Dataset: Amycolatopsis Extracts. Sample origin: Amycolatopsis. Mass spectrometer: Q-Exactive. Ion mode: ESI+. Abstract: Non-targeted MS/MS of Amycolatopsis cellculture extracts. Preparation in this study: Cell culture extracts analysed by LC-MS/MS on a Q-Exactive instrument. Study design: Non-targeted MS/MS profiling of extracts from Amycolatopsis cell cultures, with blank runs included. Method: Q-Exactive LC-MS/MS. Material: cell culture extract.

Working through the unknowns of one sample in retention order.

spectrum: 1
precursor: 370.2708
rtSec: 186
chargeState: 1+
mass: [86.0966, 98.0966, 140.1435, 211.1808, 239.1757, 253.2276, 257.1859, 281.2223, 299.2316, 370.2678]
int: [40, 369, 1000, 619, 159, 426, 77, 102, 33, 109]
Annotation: Tentative composition C19H36N3O4+. A better scan would help confirm this.
Peak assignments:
86.0966 C5H12N+
98.0966 C6H12N+
140.1435 C9H18N+
211.1808 C12H23N2O+
239.1757 C13H23N2O2+
253.2276 C15H29N2O+
257.1859 C13H25N2O3+
281.2223 C16H29N2O2+ (C3H7NO2 lost)
370.2678 precursor

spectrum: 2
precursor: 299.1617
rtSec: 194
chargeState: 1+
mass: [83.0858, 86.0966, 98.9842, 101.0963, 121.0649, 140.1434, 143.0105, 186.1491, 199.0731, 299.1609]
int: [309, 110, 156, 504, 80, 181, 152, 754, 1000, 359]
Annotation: Low-mass fragments fit 140.1434 C9H18N+, 101.0963 C6H13O+, 86.0966 C5H12N+, 83.0858 C6H11+.

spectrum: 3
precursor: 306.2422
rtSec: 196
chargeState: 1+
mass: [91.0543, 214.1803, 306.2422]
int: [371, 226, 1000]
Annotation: Likely formula C19H32NO2 ([M]+, ion C19H32NO2+).
Peak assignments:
91.0543 C7H7+
214.1803 C12H24NO2+ (C7H8 lost)
306.2422 precursor
Chance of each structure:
C[N+](C)(CCCCCCCCCC(=O)O)Cc1ccccc1 as [M]+ (in silico) 0.16
O=C(O)CCCCCCCCCCCNCc1ccccc1 as [M+H]+ (in silico) 0.03
something else 0.81

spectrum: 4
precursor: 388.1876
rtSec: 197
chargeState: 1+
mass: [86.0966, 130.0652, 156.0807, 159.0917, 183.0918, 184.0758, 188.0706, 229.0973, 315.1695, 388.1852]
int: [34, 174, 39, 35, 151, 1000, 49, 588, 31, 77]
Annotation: Candidate ion formulas, none certain: C20H26N3O5+ (score 0.74, explains 100%). The first would be C20H25N3O5 as [M+H]+. Under C20H26N3O5+: fragment formulas: 229.0973 C13H13N2O2+, 188.0706 C11H10NO2+, 184.0758 C12H10NO+, 183.0918 C12H11N2+, 130.0652 C9H8N+.

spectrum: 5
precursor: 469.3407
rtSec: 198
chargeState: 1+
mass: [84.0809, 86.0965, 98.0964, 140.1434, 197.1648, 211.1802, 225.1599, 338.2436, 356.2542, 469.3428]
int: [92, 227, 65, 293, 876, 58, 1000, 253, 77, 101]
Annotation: Tentative composition C24H45N4O5+. This spectrum alone may not be enough to confirm it.
Peak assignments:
84.0809 C5H10N+
86.0965 C5H12N+
98.0964 C6H12N+
140.1434 C9H18N+
197.1648 C11H21N2O+
211.1802 C12H23N2O+
225.1599 C12H21N2O2+
338.2436 C18H32N3O3+
356.2542 C18H34N3O4+
469.3428 precursor
Chance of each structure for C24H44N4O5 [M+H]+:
CCC(C)C(NC(=O)C(CC(C)C)NC(=O)C1CCCN1)C(=O)NC(CC(C)C)C(=O)OC 0.05
COC(=O)C(CC(C)C)NC(=O)C(CC(C)C)NC(=O)C1CCCN1C(=O)C(N)CC(C)C (in silico) 0.05
something else 0.90

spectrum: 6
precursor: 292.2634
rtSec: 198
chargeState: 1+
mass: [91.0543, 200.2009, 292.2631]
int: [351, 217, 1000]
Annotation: Likely formula C19H33NO ([M+H]+, ion C19H34NO+). Class: Benzene and substituted derivatives.
Peak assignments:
91.0543 C7H7+
200.2009 C12H26NO+ (C7H8 lost)
292.2631 precursor

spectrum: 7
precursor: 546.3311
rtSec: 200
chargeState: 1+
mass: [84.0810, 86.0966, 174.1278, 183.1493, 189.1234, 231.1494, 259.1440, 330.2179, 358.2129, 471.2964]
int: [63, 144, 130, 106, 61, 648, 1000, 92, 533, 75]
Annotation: Low-mass fragments fit 174.1278 C12H16N+, 86.0966 C5H12N+, 84.0810 C5H10N+.

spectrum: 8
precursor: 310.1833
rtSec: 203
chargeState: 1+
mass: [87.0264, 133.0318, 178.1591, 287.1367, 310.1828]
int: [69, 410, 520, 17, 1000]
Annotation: Candidate ion formulas, none certain: C17H28NO2S+ (score 0.87, explains 91%). The first would be C17H27NO2S as [M+H]+. Under C17H28NO2S+: peaks explained: 178.1591 C12H20N+, 133.0318 C5H9O2S+, 87.0264 C4H7S+.

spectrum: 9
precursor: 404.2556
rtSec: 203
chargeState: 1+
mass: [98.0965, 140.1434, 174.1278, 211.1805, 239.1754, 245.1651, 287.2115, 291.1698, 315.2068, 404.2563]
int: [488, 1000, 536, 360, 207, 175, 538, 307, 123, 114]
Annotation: Candidate ion formulas, none certain: C22H34N3O4+ (score 0.09, explains 88%). Low-mass fragments fit 174.1278 C12H16N+, 140.1434 C9H18N+, 98.0965 C6H12N+.

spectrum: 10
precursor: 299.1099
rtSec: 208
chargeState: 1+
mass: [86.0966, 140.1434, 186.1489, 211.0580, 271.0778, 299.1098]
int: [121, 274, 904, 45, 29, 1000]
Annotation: Low-mass fragments fit 86.0966 C5H12N+.

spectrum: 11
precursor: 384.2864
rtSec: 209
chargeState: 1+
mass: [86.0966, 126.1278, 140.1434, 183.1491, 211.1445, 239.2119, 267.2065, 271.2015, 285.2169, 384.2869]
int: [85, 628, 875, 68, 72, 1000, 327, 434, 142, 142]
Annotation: Likely formula C20H37N3O4 ([M+H]+, ion C20H38N3O4+). A better scan would help confirm this.
Peak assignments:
86.0966 C5H12N+
126.1278 C8H16N+
140.1434 C9H18N+
183.1491 C10H19N2O+
211.1445 C11H19N2O2+
239.2119 C14H27N2O+
267.2065 C15H27N2O2+
271.2015 C14H27N2O3+
285.2169 C15H29N2O3+ (C5H9NO lost)
384.2869 precursor

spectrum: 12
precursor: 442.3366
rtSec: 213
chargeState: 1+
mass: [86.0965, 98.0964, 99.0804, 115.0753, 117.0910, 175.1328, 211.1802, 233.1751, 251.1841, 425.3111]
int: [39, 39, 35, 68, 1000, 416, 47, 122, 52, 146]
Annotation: [M+NH4]+ of C21H44O8, probably PPG (7), CC(O)COC(C)COC(C)COC(C)COC(C)COC(C)COC(C)CO. Class: Organooxygen compounds.
Peak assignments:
115.0753 C6H11O2+
117.0910 C6H13O2+
175.1328 C9H19O3+
233.1751 C12H25O4+
251.1841 C12H27O5+
425.3111 C21H45O8+ (NH3 lost)
Chance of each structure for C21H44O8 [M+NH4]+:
PPG (7), CC(O)COC(C)COC(C)COC(C)COC(C)COC(C)COC(C)CO 0.76
CC(O)COCC(C)OCC(C)OCC(C)OCC(C)OCC(C)OCC(C)O 0.04
something else 0.20

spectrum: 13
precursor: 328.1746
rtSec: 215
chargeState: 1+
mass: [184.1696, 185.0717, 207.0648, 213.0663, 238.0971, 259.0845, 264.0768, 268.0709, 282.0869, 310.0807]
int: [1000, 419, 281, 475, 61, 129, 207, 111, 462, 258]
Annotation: Tentative composition C16H26NO6+. Some main peaks are unassigned, so the spectrum may be mixed.

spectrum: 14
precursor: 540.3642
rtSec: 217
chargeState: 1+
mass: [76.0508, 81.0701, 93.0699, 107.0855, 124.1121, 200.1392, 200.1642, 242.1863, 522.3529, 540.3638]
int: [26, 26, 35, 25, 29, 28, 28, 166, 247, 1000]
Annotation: Tentative composition C28H50N3O7+.
Peak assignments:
81.0701 C6H9+
93.0699 C7H9+
107.0855 C8H11+
124.1121 C8H14N+
200.1392 C9H18N3O2+
200.1642 C11H22NO2+
242.1863 C12H24N3O2+
522.3529 C28H48N3O6+ (H2O lost)
540.3638 precursor

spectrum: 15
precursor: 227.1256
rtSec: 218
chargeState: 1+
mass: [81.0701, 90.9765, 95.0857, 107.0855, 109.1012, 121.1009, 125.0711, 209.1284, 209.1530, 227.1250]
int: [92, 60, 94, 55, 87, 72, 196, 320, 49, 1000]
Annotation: Tentative composition C10H20NaO4+. A better scan would help confirm this.
